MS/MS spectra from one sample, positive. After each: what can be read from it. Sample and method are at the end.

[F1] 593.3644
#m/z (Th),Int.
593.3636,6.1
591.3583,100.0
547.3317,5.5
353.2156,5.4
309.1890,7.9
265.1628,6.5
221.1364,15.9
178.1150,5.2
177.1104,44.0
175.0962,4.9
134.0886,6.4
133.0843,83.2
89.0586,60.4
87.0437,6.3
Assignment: Small ions: 89.0586 C4H9O2+, 87.0437 C4H7O2+. Often a marker: 89.0586 (polyethylene glycol unit); isomers are possible. RT 3.0 min.

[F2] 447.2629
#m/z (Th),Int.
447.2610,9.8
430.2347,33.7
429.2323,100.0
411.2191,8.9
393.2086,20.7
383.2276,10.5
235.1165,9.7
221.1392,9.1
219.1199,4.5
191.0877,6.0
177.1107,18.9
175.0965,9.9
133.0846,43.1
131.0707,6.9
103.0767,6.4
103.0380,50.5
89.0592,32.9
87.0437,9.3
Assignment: Small ions: 131.0707 C6H11O3+, 103.0380 C4H7O3+, 89.0592 C4H9O2+, 87.0437 C4H7O2+. Often a marker: 89.0592 (polyethylene glycol unit); isomers are possible. RT 2.6 min.

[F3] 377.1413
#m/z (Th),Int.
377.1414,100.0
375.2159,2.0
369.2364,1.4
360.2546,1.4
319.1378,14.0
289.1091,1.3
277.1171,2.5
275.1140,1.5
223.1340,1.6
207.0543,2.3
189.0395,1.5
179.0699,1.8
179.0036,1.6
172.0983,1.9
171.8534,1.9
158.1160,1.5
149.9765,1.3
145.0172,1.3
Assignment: Tentative composition C14H26NaO10+. This scan alone may not settle the call. RT 2.4 min.

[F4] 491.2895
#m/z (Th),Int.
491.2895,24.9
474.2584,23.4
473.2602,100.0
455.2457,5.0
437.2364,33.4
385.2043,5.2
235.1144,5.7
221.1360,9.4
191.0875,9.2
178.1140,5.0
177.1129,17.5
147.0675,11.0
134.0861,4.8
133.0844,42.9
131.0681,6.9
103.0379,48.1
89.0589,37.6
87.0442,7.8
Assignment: Tentative composition C28H44O5P+. This spectrum alone may not be enough to confirm it. RT 2.7 min.

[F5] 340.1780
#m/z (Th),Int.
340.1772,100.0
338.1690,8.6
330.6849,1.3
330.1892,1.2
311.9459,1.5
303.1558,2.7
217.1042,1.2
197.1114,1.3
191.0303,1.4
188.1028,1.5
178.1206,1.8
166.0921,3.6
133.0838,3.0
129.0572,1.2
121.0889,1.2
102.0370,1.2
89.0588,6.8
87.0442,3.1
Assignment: Small ions: 89.0588 C4H9O2+, 87.0442 C4H7O2+. Often a marker: 89.0588 (polyethylene glycol unit); isomers are possible. RT 3.0 min.

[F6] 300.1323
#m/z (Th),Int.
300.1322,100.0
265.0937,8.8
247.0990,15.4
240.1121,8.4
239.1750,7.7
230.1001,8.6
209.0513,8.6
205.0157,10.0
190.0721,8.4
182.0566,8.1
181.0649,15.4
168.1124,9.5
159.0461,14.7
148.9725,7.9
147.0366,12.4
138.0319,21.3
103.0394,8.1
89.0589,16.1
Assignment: Tentative composition C11H19ClN7O+. This scan alone may not settle the call. RT 2.9 min.

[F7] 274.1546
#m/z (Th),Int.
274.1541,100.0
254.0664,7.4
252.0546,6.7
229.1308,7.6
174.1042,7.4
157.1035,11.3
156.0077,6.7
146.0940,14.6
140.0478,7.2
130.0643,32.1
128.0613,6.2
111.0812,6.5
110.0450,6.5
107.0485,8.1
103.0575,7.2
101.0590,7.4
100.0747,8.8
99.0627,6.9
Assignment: Small ions: 130.0643 C9H8N+, 111.0812 C7H11O+. Often a marker: 130.0643 (indole methylene); isomers are possible. RT 2.6 min.

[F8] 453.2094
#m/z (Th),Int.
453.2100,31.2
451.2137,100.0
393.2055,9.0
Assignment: Composition C18H38KO10+; not identified further. Another ion of the same compound would help confirm this. Some main peaks are unassigned, so the spectrum may be mixed. RT 2.6 min.

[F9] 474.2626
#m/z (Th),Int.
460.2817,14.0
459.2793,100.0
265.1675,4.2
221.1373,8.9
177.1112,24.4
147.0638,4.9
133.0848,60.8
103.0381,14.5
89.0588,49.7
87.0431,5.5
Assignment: Small ions: 103.0381 C4H7O3+, 89.0588 C4H9O2+, 87.0431 C4H7O2+. Often a marker: 89.0588 (polyethylene glycol unit); isomers are possible. RT 2.7 min.

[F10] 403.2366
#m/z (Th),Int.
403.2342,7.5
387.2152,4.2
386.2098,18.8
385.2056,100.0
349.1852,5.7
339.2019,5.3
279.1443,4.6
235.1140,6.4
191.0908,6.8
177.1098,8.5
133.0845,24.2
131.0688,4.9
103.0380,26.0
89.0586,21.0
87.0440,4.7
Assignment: Probably not a sample metabolite as such: magnesium adduct ion, MgC14H36N4O6Na+. Confidence 0.73. RT 2.5 min.

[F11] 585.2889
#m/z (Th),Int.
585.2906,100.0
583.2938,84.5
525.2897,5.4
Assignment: Tentative composition C24H50KO13+. This scan alone may not settle the call. RT 2.9 min.

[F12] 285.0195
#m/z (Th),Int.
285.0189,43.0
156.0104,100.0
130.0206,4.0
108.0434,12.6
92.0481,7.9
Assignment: Tentatively Sulfaclozine, Nc1ccc(S(=O)(=O)Nc2cncc(Cl)n2)cc1 or a related isomer (C10H9ClN4O2S, [M+H]+). Class: Benzene and substituted derivatives. This scan alone may not settle the call. Confidence 0.60. RT 2.7 min.
Ranked candidates for C10H9ClN4O2S [M+H]+: 0.30 Sulfachloropyridazine, Nc1ccc(S(=O)(=O)Nc2ccc(Cl)nn2)cc1; 0.30 Sulfaclozine, Nc1ccc(S(=O)(=O)Nc2cncc(Cl)n2)cc1; 0.40 not listed
Peak formulas, by exact mass: 108.0434: C6H6NO+ (loss of C4H4ClN3OS); 156.0104: C6H6NO2S+ (loss of C4H4ClN3); 285.0189: C10H10ClN4O2S+ precursor

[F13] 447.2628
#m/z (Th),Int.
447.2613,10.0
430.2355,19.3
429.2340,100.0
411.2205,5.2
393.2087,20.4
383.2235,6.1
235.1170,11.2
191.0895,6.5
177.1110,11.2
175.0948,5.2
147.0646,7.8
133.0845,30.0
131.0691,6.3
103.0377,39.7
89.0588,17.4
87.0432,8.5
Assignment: Small ions: 89.0588 C4H9O2+, 87.0432 C4H7O2+. Often a marker: 89.0588 (polyethylene glycol unit); isomers are possible. RT 2.6 min.

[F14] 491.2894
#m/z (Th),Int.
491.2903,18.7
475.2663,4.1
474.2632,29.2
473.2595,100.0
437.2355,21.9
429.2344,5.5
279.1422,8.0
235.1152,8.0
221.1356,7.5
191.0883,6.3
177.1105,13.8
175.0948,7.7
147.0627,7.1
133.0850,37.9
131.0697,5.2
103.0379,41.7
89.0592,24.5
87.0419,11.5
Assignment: Tentative composition C28H44O5P+. This spectrum alone may not be enough to confirm it. RT 2.7 min.

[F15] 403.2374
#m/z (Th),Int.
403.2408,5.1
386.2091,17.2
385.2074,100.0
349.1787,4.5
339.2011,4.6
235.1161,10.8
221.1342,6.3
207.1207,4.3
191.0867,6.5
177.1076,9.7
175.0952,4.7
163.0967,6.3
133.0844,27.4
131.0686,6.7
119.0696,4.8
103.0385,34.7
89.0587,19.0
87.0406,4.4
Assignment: Probably not a sample metabolite as such: magnesium adduct ion, MgC14H36N4O6Na+. Confidence 0.73. RT 2.5 min.

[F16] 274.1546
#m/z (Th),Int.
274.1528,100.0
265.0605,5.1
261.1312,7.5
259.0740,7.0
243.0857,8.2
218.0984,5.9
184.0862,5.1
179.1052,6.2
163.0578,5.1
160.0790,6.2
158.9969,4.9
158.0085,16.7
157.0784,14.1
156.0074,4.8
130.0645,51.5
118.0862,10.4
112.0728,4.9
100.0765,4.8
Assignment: Small ions: 130.0645 C9H8N+, 118.0862 C5H12NO2+, 100.0765 C5H10NO+. Often a marker: 130.0645 (indole methylene); isomers are possible. RT 2.5 min.

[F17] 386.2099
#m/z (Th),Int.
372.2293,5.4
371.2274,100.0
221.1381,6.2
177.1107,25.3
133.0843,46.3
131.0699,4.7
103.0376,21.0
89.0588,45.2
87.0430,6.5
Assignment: Probably not a sample metabolite as such: magnesium adduct ion, MgC13H34N2O9+. Confidence 0.74. RT 2.5 min.

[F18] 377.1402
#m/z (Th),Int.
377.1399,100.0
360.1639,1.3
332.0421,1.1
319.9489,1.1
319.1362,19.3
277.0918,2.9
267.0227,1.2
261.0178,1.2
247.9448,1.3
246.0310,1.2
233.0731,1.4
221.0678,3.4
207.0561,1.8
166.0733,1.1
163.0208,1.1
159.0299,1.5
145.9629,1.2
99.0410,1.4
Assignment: Tentative composition C14H26NaO10+. This scan alone may not settle the call. Confidence 0.90. RT 2.4 min.
Peak formulas, by exact mass: 99.0410: C3H8NaO2+; 163.0208: C3H8NaO6+; 277.0918: C11H17O8+ (loss of C3H9NaO2); 377.1399: C14H26NaO10+ precursor

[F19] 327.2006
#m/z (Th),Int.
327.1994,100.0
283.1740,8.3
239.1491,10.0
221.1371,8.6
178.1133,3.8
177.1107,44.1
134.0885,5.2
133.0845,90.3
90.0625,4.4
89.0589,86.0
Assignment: Composition C14H31O8+; not identified further. Class: Organooxygen compounds. This scan alone may not settle the call. Confidence 0.98. RT 2.3 min.
Peak formulas, by exact mass: 89.0589: C4H9O2+; 177.1107: C8H17O4+ (loss of C6H14O4); 221.1371: C10H21O5+ (loss of C4H10O3); 239.1491: C10H23O6+ (loss of C4H8O2); 283.1740: C12H27O7+ (loss of C2H4O); 327.1994: C14H31O8+ precursor

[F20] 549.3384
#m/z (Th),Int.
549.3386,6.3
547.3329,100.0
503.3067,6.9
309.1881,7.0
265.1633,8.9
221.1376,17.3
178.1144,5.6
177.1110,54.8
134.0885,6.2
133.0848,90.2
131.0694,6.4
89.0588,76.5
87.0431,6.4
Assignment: Small ions: 89.0588 C4H9O2+, 87.0431 C4H7O2+. Often a marker: 89.0588 (polyethylene glycol unit); isomers are possible. RT 2.9 min.

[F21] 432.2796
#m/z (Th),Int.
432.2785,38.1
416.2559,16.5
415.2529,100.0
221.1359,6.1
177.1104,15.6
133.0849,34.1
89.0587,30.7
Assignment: [M+NH4]+ of C18H38O10, probably Nonaethylene glycol, OCCOCCOCCOCCOCCOCCOCCOCCOCCO. Class: Organooxygen compounds. Confidence 0.87. RT 2.6 min.
Ranked candidates for C18H38O10 [M+NH4]+: 0.87 Nonaethylene glycol, OCCOCCOCCOCCOCCOCCOCCOCCOCCO; 0.13 not listed
Peak formulas, by exact mass: 89.0587: C4H9O2+ (*CCOCCO); 133.0849: C6H13O3+ (*CCOCCOCCO); 415.2529: C18H39O10+ (loss of NH3); 432.2785: C18H42NO10+ precursor

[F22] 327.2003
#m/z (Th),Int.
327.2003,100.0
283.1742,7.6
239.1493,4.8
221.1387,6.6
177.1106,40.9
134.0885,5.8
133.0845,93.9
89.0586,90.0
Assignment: Tentative composition C14H31O8+. This scan alone may not settle the call. RT 2.4 min.

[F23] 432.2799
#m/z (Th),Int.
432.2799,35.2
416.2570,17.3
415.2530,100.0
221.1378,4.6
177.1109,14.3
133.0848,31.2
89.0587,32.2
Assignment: [M+NH4]+ of C18H38O10, probably Nonaethylene glycol, OCCOCCOCCOCCOCCOCCOCCOCCOCCO. Class: Organooxygen compounds. Confidence 0.87. RT 2.6 min.
Ranked candidates for C18H38O10 [M+NH4]+: 0.87 Nonaethylene glycol, OCCOCCOCCOCCOCCOCCOCCOCCOCCO; 0.13 not listed
Peak formulas, by exact mass: 89.0587: C4H9O2+ (*CCOCCO); 133.0848: C6H13O3+ (*CCOCCOCCO); 177.1109: C8H17O4+ (*CCOCCOCCOCCO); 221.1378: C10H21O5+ (*CCOCCOCCOCCOCCO); 415.2530: C18H39O10+ (loss of NH3); 432.2799: C18H42NO10+ precursor

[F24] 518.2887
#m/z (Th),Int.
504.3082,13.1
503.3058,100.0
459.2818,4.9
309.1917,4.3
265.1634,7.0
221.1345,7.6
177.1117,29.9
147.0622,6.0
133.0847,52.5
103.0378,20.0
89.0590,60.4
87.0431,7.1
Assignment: Small ions: 103.0378 C4H7O3+, 89.0590 C4H9O2+, 87.0431 C4H7O2+. Often a marker: 89.0590 (polyethylene glycol unit); isomers are possible. RT 2.8 min.

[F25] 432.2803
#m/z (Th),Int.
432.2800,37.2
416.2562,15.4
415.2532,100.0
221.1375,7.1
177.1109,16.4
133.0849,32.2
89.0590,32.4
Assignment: [M+NH4]+ of C18H38O10, probably Nonaethylene glycol, OCCOCCOCCOCCOCCOCCOCCOCCOCCO. Class: Organooxygen compounds. Confidence 0.87. RT 2.6 min.
Ranked candidates for C18H38O10 [M+NH4]+: 0.87 Nonaethylene glycol, OCCOCCOCCOCCOCCOCCOCCOCCOCCO; 0.13 not listed
Peak formulas, by exact mass: 89.0590: C4H9O2+ (*CCOCCO); 133.0849: C6H13O3+ (*CCOCCOCCO); 177.1109: C8H17O4+ (*CCOCCOCCOCCO); 221.1375: C10H21O5+ (*CCOCCOCCOCCOCCO); 415.2532: C18H39O10+ (loss of NH3); 432.2800: C18H42NO10+ precursor

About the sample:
Sample origin: Homo sapiens
Instrument: maXis impact HD
Method: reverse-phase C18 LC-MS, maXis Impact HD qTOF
Extract: 90% ethanol-water
Material: stool (fecal swab)
Project: American Gut Phase 1 - Metabolomics
Tags: human, stool, fecal, metabolome
MassIVE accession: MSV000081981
